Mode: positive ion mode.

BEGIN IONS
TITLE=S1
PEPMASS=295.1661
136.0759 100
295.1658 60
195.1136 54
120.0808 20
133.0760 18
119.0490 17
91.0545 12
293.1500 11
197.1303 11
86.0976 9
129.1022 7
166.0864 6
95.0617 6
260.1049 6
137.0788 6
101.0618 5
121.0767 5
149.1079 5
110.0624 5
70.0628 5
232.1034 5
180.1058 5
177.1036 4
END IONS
[M+H]+ of C15H22N2O4; probably H-Tyr-Leu-OH, CC(C)CC(NC(=O)C(N)Cc1ccc(O)cc1)C(=O)O or a near isomer. Elutes at 1.8 min.
Candidates for C15H22N2O4 [M+H]+, with the chance of each: H-Tyr-Ile-OH, CCC(C)C(NC(=O)C(N)Cc1ccc(O)cc1)C(=O)O (0.15) | H-Tyr-Leu-OH, CC(C)CC(NC(=O)C(N)Cc1ccc(O)cc1)C(=O)O (0.09) | not listed (0.76)
Fragment ions: 295.1658: C15H23N2O4+ precursor | 197.1303: C10H17N2O2+ loss of C5H6O2 | 195.1136: C10H15N2O2+ | 177.1036: C10H13N2O+ | 166.0864: C9H12NO2+ | 149.1079: C9H13N2+ | 136.0759: C8H10NO+ | 133.0760: C8H9N2+ | 129.1022: C6H13N2O+ | 121.0767: C7H9N2+ | 120.0808: C8H10N+ | 119.0490: C8H7O+ | 95.0617: C5H7N2+ | 91.0545: C7H7+ | 86.0976: C5H12N+

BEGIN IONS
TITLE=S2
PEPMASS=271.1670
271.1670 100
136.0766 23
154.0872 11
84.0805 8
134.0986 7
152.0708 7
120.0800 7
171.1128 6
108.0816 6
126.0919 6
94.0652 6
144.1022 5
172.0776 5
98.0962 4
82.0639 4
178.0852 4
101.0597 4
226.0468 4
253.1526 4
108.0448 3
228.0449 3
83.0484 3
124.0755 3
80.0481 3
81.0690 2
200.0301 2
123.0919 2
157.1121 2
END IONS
Ion C13H23N2O4+, likely [M+H]+ of C13H22N2O4; structure open. This scan alone may not settle the call. Elutes at 1.8 min.
Fragment ions: 271.1670: C13H23N2O4+ precursor | 253.1526: C13H21N2O3+ loss of H2O | 178.0852: C10H12NO2+ loss of C3H11NO2 | 172.0776: C11H10NO+ loss of C2H13NO3 | 171.1128: C8H15N2O2+ | 154.0872: C8H12NO2+ | 152.0708: C8H10NO2+ | 144.1022: C7H14NO2+ | 136.0766: C8H10NO+ | 126.0919: C7H12NO+ | 124.0755: C7H10NO+ | 123.0919: C7H11N2+ | 120.0800: C8H10N+ | 108.0816: C7H10N+ | 108.0448: C6H6NO+ | 101.0597: C5H9O2+ | 98.0962: C6H12N+ | 94.0652: C6H8N+ | 84.0805: C5H10N+ | 83.0484: C5H7O+ | 82.0639: C5H8N+ | 81.0690: C6H9+ | 80.0481: C5H6N+

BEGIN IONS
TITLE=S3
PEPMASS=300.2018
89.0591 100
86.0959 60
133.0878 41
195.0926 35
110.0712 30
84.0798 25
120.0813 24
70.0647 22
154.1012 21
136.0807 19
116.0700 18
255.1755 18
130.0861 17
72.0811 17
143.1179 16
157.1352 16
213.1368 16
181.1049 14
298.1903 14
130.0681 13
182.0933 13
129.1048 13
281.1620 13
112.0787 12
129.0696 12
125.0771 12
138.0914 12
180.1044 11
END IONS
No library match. Formula: undetermined. By mass alone: 116.0700 C5H10NO2+, 89.0591 C4H9O2+, 86.0959 C5H12N+, 84.0798 C5H10N+, 72.0811 C4H10N+, 70.0647 C4H8N+. Elutes at 2.1 min.

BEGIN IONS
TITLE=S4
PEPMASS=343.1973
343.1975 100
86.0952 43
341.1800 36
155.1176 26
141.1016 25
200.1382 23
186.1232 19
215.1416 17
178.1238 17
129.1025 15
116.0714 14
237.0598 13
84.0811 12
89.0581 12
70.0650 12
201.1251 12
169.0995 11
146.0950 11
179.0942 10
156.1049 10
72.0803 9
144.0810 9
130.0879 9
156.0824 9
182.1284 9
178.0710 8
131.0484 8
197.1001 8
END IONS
Ion C15H27N4O5+, likely [M+H]+ of C15H26N4O5; structure open. This scan alone may not settle the call. Elutes at 1.8 min.
Candidates for C15H26N4O5 [M+H]+, with the chance of each: Asn-Ile-Pro, CCC(C)C(NC(=O)C(N)CC(N)=O)C(=O)N1CCCC1C(=O)O (0.13) | Asn-Leu-Pro, CC(C)CC(NC(=O)C(N)CC(N)=O)C(=O)N1CCCC1C(=O)O (0.03) | not listed (0.84)
Fragment ions: 343.1975: C15H27N4O5+ precursor | 201.1251: C9H17N2O3+ | 200.1382: C9H18N3O2+ | 186.1232: C8H16N3O2+ | 182.1284: C9H16N3O+ | 179.0942: C8H11N4O+ | 178.1238: C11H16NO+ | 178.0710: C6H12NO5+ | 156.0824: C11H10N+ | 155.1176: C8H15N2O+ | 144.0810: C10H10N+ | 141.1016: C7H13N2O+ | 131.0484: C9H7O+ | 130.0879: C6H12NO2+ | 129.1025: C6H13N2O+ | 116.0714: C5H10NO2+ | 86.0952: C5H12N+ | 84.0811: C5H10N+ | 72.0803: C4H10N+ | 70.0650: C4H8N+

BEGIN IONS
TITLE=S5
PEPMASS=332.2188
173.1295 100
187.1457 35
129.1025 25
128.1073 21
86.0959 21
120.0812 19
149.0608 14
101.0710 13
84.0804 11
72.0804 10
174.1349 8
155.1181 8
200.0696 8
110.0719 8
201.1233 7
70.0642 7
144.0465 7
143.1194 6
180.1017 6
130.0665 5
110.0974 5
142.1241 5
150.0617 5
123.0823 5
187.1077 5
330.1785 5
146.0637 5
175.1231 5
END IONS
Ion C15H30N3O5+, likely [M+H]+ of C15H29N3O5; structure open. Elutes at 2.3 min.
Candidates for C15H29N3O5 [M+H]+, with the chance of each: Thr-Val-Ile, CCC(C)C(NC(=O)C(NC(=O)C(N)C(C)O)C(C)C)C(=O)O (0.19) | Thr-Val-Leu, CC(C)CC(NC(=O)C(NC(=O)C(N)C(C)O)C(C)C)C(=O)O (0.17) | not listed (0.64)
Fragment ions: 201.1233: C9H17N2O3+ | 187.1457: C9H19N2O2+ | 187.1077: C8H15N2O3+ | 180.1017: C10H14NO2+ | 175.1231: C11H15N2+ | 173.1295: C8H17N2O2+ | 155.1181: C8H15N2O+ | 149.0608: C9H9O2+ | 144.0465: C9H6NO+ | 143.1194: C7H15N2O+ | 142.1241: C8H16NO+ | 130.0665: C9H8N+ | 129.1025: C6H13N2O+ | 128.1073: C7H14NO+ | 123.0823: C8H11O+ | 120.0812: C8H10N+ | 110.0974: C7H12N+ | 110.0719: C5H8N3+ | 101.0710: C4H9N2O+ | 86.0959: C5H12N+ | 84.0804: C5H10N+ | 72.0804: C4H10N+ | 70.0642: C4H8N+

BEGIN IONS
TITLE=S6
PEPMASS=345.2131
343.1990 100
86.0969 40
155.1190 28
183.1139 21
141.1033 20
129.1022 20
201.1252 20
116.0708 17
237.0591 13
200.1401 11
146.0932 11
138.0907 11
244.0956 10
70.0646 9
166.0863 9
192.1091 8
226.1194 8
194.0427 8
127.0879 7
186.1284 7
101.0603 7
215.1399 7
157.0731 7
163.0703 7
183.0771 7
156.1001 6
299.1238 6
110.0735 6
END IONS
Ion C15H29N4O5+, likely [M+H]+ of C15H28N4O5; structure open. This scan alone may not settle the call. Elutes at 1.9 min.
Fragment ions: 244.0956: C9H14N3O5+ | 226.1194: C10H16N3O3+ | 215.1399: C10H19N2O3+ | 201.1252: C9H17N2O3+ | 200.1401: C9H18N3O2+ | 186.1284: C13H16N+ | 183.1139: C9H15N2O2+ | 183.0771: C8H11N2O3+ | 166.0863: C9H12NO2+ | 163.0703: C5H11N2O4+ | 157.0731: C5H9N4O2+ | 155.1190: C8H15N2O+ | 146.0932: C5H12N3O2+ | 141.1033: C7H13N2O+ | 138.0907: C8H12NO+ | 129.1022: C6H13N2O+ | 127.0879: C6H11N2O+ | 116.0708: C5H10NO2+ | 101.0603: C5H9O2+ | 86.0969: C5H12N+ | 70.0646: C4H8N+

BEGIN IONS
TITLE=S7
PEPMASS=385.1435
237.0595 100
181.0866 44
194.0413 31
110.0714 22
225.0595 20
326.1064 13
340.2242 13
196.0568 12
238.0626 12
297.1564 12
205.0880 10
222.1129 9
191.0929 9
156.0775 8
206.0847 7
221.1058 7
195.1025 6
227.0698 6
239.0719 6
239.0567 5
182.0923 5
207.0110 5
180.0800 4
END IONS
Ion formula probably C17H25N2O6S+. Elutes at 1.9 min.
Fragment ions: 326.1064: C15H20NO5S+ loss of C2H5NO | 237.0595: C12H13O3S+ | 225.0595: C11H13O3S+ | 222.1129: C12H16NO3+ | 207.0110: C10H7O3S+ | 206.0847: C8H16NO3S+ | 195.1025: C11H15O3+ | 191.0929: C8H15O5+ | 181.0866: C10H13O3+ | 180.0800: C13H10N+

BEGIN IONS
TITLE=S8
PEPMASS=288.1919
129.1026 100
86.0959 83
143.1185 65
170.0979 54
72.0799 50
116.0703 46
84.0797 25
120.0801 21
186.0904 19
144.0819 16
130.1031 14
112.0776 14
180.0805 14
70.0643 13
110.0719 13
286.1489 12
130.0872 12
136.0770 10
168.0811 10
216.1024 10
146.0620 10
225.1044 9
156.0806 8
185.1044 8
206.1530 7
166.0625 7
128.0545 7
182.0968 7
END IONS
Ion C13H26N3O4+, likely [M+H]+ of C13H25N3O4; structure open. Elutes at 2.2 min.
Fragment ions: 170.0979: C12H12N+ | 156.0806: C11H10N+ | 146.0620: C9H8NO+ | 144.0819: C10H10N+ | 143.1185: C7H15N2O+ | 136.0770: C8H10NO+ | 130.0872: C6H12NO2+ | 129.1026: C6H13N2O+ | 120.0801: C8H10N+ | 116.0703: C5H10NO2+ | 112.0776: C6H10NO+ | 110.0719: C5H8N3+ | 86.0959: C5H12N+ | 84.0797: C5H10N+ | 72.0799: C4H10N+ | 70.0643: C4H8N+

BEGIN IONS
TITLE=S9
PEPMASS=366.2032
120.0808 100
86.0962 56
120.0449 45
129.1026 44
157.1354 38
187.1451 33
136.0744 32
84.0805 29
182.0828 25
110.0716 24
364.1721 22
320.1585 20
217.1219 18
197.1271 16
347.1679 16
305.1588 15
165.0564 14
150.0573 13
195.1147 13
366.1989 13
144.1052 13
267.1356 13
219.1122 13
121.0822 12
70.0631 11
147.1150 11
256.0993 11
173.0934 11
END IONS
Ion C18H28N3O5+, likely [M+H]+ of C18H27N3O5; structure open. Elutes at 2.3 min.
Candidates for C18H27N3O5 [M+H]+, with the chance of each: Leu-Ser-Phe, CC(C)CC(N)C(=O)NC(CO)C(=O)NC(Cc1ccccc1)C(=O)O (0.15) | Ala-Leu-Tyr, CC(C)CC(NC(=O)C(C)N)C(=O)NC(Cc1ccc(O)cc1)C(=O)O (0.11) | Ser-Leu-Phe, CC(C)CC(NC(=O)C(N)CO)C(=O)NC(Cc1ccccc1)C(=O)O (0.09) | Ile-Ala-Tyr, CCC(C)C(N)C(=O)NC(C)C(=O)NC(Cc1ccc(O)cc1)C(=O)O (0.09) | Leu-Ala-Tyr, CC(C)CC(N)C(=O)NC(C)C(=O)NC(Cc1ccc(O)cc1)C(=O)O (0.08) | not listed (0.48)
Fragment ions: 320.1585: C16H22N3O4+ loss of C2H6O | 267.1356: C13H19N2O4+ loss of C5H9NO | 256.0993: C15H14NO3+ | 219.1122: C12H15N2O2+ | 217.1219: C14H17O2+ | 197.1271: C10H17N2O2+ | 195.1147: C10H15N2O2+ | 187.1451: C9H19N2O2+ | 182.0828: C9H12NO3+ | 173.0934: C7H13N2O3+ | 165.0564: C9H9O3+ | 157.1354: C8H17N2O+ | 136.0744: C8H10NO+ | 129.1026: C6H13N2O+ | 120.0808: C8H10N+ | 120.0449: C7H6NO+ | 110.0716: C5H8N3+ | 86.0962: C5H12N+ | 84.0805: C5H10N+

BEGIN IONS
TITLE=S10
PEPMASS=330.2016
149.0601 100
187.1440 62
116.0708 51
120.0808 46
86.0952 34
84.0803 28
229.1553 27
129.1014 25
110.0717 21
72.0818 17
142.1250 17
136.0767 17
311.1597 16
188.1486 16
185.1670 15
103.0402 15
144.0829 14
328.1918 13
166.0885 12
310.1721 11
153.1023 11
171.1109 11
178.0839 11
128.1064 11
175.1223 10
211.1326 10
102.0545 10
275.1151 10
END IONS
Ion C15H28N3O5+, likely [M+H]+ of C15H27N3O5; structure open. Class: Carboxylic acids and derivatives. This scan alone may not settle the call. Elutes at 1.7 min.
Fragment ions: 229.1553: C11H21N2O3+ | 211.1326: C12H19O3+ | 187.1440: C9H19N2O2+ | 185.1670: C10H21N2O+ | 175.1223: C11H15N2+ | 153.1023: C8H13N2O+ | 149.0601: C9H9O2+ | 136.0767: C8H10NO+ | 129.1014: C6H13N2O+ | 128.1064: C7H14NO+ | 120.0808: C8H10N+ | 116.0708: C5H10NO2+ | 110.0717: C5H8N3+ | 103.0402: C4H7O3+ | 102.0545: C4H8NO2+ | 86.0952: C5H12N+ | 84.0803: C5H10N+ | 72.0818: C4H10N+

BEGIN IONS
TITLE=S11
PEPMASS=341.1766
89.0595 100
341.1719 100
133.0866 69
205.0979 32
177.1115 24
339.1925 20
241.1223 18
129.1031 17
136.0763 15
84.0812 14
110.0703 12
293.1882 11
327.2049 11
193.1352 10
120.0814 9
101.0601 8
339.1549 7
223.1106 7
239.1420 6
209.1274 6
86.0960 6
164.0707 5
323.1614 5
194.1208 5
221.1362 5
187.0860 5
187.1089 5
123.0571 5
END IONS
Ion formula probably C16H25N2O6+. Elutes at 2.4 min.
Fragment ions: 341.1719: C16H25N2O6+ precursor | 323.1614: C16H23N2O5+ loss of H2O | 239.1420: C12H19N2O3+ | 223.1106: C11H15N2O3+ | 209.1274: C11H17N2O2+ | 205.0979: C11H13N2O2+ | 193.1352: C11H17N2O+ | 187.1089: C8H15N2O3+ | 187.0860: C11H11N2O+ | 177.1115: C8H17O4+ | 164.0707: C9H10NO2+ | 136.0763: C8H10NO+ | 133.0866: C6H13O3+ | 129.1031: C6H13N2O+ | 123.0571: C6H7N2O+ | 120.0814: C8H10N+ | 101.0601: C5H9O2+ | 89.0595: C4H9O2+ | 86.0960: C5H12N+ | 84.0812: C5H10N+

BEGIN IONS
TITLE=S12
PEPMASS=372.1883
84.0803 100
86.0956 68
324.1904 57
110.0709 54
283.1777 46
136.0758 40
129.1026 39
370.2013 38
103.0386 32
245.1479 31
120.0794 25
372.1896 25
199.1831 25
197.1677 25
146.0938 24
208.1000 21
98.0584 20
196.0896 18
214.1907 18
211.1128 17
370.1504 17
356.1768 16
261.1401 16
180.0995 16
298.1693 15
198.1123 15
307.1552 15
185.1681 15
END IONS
Ion formula probably C14H30NO10+. This spectrum alone may not be enough to confirm it. Elutes at 2.1 min.

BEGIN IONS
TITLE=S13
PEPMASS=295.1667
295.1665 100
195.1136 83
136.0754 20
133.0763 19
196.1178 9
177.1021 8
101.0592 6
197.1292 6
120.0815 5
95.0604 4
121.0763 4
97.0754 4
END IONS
Ion formula probably C15H23N2O4+. Elutes at 2.2 min.
Fragment ions: 295.1665: C15H23N2O4+ precursor | 197.1292: C10H17N2O2+ loss of C5H6O2 | 195.1136: C10H15N2O2+ | 177.1021: C10H13N2O+ | 136.0754: C8H10NO+ | 133.0763: C8H9N2+ | 121.0763: C7H9N2+ | 120.0815: C8H10N+ | 101.0592: C5H9O2+ | 97.0754: C5H9N2+ | 95.0604: C5H7N2+

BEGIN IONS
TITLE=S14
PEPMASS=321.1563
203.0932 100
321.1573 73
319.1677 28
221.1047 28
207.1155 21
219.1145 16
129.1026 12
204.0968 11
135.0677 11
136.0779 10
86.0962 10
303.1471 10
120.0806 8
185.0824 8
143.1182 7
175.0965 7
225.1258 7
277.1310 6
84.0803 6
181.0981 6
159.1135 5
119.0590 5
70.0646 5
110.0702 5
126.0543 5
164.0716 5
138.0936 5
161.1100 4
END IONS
Ion formula probably C15H21N4O4+. Elutes at 2.4 min.
Fragment ions: 321.1573: C15H21N4O4+ precursor | 303.1471: C15H19N4O3+ loss of H2O | 277.1310: C13H17N4O3+ loss of C2H4O | 225.1258: C11H17N2O3+ loss of C4H4N2O | 221.1047: C10H13N4O2+ | 219.1145: C12H15N2O2+ | 207.1155: C11H15N2O2+ | 203.0932: C10H11N4O+ | 181.0981: C9H13N2O2+ | 164.0716: C9H10NO2+ | 159.1135: C7H15N2O2+ | 143.1182: C7H15N2O+ | 135.0677: C6H7N4+ | 129.1026: C6H13N2O+ | 126.0543: C6H8NO2+ | 120.0806: C8H10N+ | 119.0590: C7H7N2+ | 110.0702: C5H8N3+ | 86.0962: C5H12N+ | 84.0803: C5H10N+ | 70.0646: C4H8N+

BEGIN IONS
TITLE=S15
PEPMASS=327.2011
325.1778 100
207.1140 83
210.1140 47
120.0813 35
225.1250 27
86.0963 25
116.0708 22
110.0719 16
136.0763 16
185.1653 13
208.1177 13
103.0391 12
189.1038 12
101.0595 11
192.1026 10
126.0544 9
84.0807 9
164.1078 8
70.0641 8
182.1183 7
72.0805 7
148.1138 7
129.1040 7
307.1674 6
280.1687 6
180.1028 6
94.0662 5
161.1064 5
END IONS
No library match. Formula: undetermined. By mass alone: 129.1040 C6H13N2O+, 116.0708 C5H10NO2+, 103.0391 C4H7O3+, 94.0662 C6H8N+, 86.0963 C5H12N+, 84.0807 C5H10N+, 72.0805 C4H10N+, 70.0641 C4H8N+. Elutes at 2.3 min.

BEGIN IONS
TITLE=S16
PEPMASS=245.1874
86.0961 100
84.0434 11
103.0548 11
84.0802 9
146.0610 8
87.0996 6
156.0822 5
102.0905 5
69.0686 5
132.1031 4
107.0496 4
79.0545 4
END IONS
Ion C12H25N2O3+, likely [M+H]+ of C12H24N2O3; structure open. Elutes at 2.1 min.
Candidates for C12H24N2O3 [M+H]+, with the chance of each: Leucylleucine, CC(C)CC(N)C(=O)NC(CC(C)C)C(=O)O (0.30) | H-Leu-Ile-OH, CCC(C)C(NC(=O)C(N)CC(C)C)C(=O)O (0.12) | Isoleucylisoleucine, CCC(C)C(N)C(=O)NC(C(=O)O)C(C)CC (0.06) | H-Ile-Leu-OH, CCC(C)C(N)C(=O)NC(CC(C)C)C(=O)O (0.03) | not listed (0.49)
Fragment ions: 132.1031: C6H14NO2+ | 107.0496: C7H7O+ | 103.0548: C8H7+ | 102.0905: C5H12NO+ | 86.0961: C5H12N+ | 84.0802: C5H10N+ | 84.0434: C4H6NO+ | 79.0545: C6H7+ | 69.0686: C5H9+

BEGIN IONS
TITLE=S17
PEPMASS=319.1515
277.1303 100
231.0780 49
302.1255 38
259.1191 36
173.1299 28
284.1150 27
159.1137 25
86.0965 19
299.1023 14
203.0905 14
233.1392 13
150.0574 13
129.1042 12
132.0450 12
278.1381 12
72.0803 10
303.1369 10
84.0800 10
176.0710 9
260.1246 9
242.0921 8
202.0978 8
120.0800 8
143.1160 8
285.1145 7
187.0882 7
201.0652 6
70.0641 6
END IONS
Ion formula probably C14H19N6O3+. This scan alone may not settle the call. Elutes at 1.9 min.
Fragment ions: 302.1255: C14H16N5O3+ loss of NH3 | 284.1150: C14H14N5O2+ loss of H2O + NH3 | 277.1303: C13H17N4O3+ loss of CH2N2 | 259.1191: C13H15N4O2+ loss of CH4N2O | 242.0921: C13H12N3O2+ loss of CH7N3O | 233.1392: C12H17N4O+ loss of C2H2N2O2 | 231.0780: C12H11N2O3+ loss of C2H8N4 | 202.0978: C11H12N3O+ | 187.0882: C11H11N2O+ | 176.0710: C10H10NO2+ | 159.1137: C7H15N2O2+ | 132.0450: C8H6NO+ | 129.1042: C6H13N2O+ | 120.0800: C8H10N+ | 86.0965: C5H12N+ | 84.0800: C5H10N+ | 72.0803: C4H10N+ | 70.0641: C4H8N+

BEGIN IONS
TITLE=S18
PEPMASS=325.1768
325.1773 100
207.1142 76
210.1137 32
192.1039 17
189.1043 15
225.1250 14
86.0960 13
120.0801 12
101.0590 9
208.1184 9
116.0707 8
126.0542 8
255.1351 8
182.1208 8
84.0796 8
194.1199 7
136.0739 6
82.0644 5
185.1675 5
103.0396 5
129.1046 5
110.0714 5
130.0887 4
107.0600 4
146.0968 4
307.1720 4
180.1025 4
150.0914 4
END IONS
Ion formula probably C16H25N2O5+. This scan alone may not settle the call. Elutes at 2.2 min.
Fragment ions: 325.1773: C16H25N2O5+ precursor | 255.1351: C12H19N2O4+ loss of C4H6O | 225.1250: C11H17N2O3+ | 210.1137: C11H16NO3+ | 207.1142: C11H15N2O2+ | 194.1199: C11H16NO2+ | 192.1039: C11H14NO2+ | 189.1043: C11H13N2O+ | 180.1025: C10H14NO2+ | 150.0914: C9H12NO+ | 146.0968: C10H12N+ | 126.0542: C6H8NO2+ | 120.0801: C8H10N+ | 116.0707: C5H10NO2+ | 107.0600: C6H7N2+ | 103.0396: C4H7O3+ | 101.0590: C5H9O2+ | 86.0960: C5H12N+ | 84.0796: C5H10N+ | 82.0644: C5H8N+

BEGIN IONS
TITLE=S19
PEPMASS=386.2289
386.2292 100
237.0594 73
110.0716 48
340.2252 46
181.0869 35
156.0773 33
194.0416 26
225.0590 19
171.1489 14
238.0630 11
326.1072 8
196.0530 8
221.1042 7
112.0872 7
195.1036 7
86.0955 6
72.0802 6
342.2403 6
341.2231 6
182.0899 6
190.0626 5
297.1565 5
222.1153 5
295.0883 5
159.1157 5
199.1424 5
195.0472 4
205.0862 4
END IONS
Ion formula probably C18H32N3O6+. This scan alone may not settle the call. Elutes at 1.7 min.
Fragment ions: 386.2292: C18H32N3O6+ precursor | 342.2403: C17H32N3O4+ loss of CO2 | 340.2252: C17H30N3O4+ loss of CH2O2 | 221.1042: C9H17O6+ | 205.0862: C12H13O3+ | 195.1036: C11H15O3+ | 194.0416: C4H8N3O6+ | 190.0626: C9H8N3O2+ | 181.0869: C10H13O3+ | 171.1489: C9H19N2O+ | 159.1157: C12H15+ | 156.0773: C6H10N3O2+ | 112.0872: C5H10N3+ | 110.0716: C5H8N3+ | 86.0955: C5H12N+ | 72.0802: C4H10N+

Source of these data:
Source: Homo sapiens
Acquired on: maXis
Study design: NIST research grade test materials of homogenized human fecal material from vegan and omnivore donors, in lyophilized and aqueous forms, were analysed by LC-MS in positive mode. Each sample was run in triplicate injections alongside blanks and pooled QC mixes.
Method: positive polarity, maXis Q-TOF
Material: homogenized human fecal material
Title: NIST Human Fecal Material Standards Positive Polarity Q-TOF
